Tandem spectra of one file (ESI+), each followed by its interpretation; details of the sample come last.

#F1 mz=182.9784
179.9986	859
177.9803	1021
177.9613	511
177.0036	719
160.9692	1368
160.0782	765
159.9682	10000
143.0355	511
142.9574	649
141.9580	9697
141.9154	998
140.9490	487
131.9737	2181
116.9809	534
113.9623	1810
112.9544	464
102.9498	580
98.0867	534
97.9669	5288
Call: Reads as inorganic or metal-containing ion. Confidence 0.80. Retention 104 s.

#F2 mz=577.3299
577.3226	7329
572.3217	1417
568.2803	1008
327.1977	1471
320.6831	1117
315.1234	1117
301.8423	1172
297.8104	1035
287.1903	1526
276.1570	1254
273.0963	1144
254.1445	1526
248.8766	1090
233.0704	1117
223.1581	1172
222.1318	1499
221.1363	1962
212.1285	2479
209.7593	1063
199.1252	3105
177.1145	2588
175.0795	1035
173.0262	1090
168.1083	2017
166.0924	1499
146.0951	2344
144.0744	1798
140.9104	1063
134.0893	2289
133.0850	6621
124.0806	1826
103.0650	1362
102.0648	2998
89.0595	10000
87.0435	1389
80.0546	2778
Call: Fragments with one fitting formula: 89.0595 C4H9O2+, 87.0435 C4H7O2+. Retention 247 s.

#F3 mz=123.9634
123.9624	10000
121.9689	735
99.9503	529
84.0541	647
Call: Reads as inorganic or metal-containing ion. This scan alone may not settle the call. Confidence 0.69. Retention 433 s.

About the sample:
Organism: Homo sapiens
Acquired on: maXis
Preparation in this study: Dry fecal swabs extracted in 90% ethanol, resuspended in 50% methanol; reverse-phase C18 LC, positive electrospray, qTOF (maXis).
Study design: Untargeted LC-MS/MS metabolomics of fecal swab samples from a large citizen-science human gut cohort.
Material: feces
Extract: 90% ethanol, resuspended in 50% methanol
Clinical group: healthy
Project: AmericanGut3K dataset
